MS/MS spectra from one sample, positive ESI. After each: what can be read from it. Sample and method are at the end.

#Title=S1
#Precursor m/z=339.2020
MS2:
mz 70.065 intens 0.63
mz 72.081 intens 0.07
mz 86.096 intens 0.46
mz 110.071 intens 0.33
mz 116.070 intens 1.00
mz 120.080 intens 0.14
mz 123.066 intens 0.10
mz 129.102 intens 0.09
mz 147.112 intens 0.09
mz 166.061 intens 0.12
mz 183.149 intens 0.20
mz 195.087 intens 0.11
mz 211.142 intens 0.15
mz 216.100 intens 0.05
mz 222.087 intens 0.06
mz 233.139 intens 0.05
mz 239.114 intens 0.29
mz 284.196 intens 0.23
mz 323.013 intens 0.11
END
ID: Tentative composition C16H27N4O4+. Eluted at 4.7 min.
Annotated peaks: 284.196: C14H26N3O3+ (loss of C2HNO) | 239.114: C10H15N4O3+ (loss of C6H12O) | 233.139: C12H17N4O+ (loss of C4H10O3) | 222.087: C10H12N3O3+ (loss of C6H15NO) | 216.100: C13H14NO2+ (loss of C3H13N3O2) | 195.087: C8H11N4O2+ (loss of C8H16O2) | 166.061: C7H8N3O2+ (loss of C9H19NO2) | 147.112: C6H15N2O2+ (loss of C10H12N2O2) | 129.102: C6H13N2O+ | 120.080: C8H10N+ | 116.070: C5H10NO2+ | 110.071: C5H8N3+ | 86.096: C5H12N+ | 72.081: C4H10N+ | 70.065: C4H8N+

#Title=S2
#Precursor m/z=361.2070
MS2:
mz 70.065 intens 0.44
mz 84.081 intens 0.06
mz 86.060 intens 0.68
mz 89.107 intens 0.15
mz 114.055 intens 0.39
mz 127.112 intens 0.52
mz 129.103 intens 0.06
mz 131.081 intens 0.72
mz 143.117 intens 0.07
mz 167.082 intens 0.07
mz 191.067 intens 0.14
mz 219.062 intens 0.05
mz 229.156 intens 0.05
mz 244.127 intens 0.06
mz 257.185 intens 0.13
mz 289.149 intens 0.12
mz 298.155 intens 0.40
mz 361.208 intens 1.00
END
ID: Fragments with one fitting formula: 114.055 C5H8NO2+, 89.107 C4H13N2+, 86.060 C4H8NO+, 84.081 C5H10N+, 70.065 C4H8N+. Ranked ion formulas (unconfirmed): C15H29N4O6+ (score 0.11, explains 92%). Eluted at 4.7 min.

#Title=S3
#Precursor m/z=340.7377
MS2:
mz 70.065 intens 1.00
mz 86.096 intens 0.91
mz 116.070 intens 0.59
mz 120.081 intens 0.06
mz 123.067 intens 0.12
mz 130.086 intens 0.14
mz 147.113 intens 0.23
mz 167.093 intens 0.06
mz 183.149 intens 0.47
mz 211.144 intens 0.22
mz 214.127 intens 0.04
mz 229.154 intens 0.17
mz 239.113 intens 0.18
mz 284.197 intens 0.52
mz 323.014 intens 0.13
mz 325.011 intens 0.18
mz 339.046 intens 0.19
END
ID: Fragments with one fitting formula: 120.081 C8H10N+, 116.070 C5H10NO2+, 86.096 C5H12N+, 70.065 C4H8N+. Eluted at 4.8 min.

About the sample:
Sample origin: Burkholderia multivorans
Instrument: impact II
Run details: strain: CF2; extract: solid-phase extraction; time: 48 h; medium: LB
Data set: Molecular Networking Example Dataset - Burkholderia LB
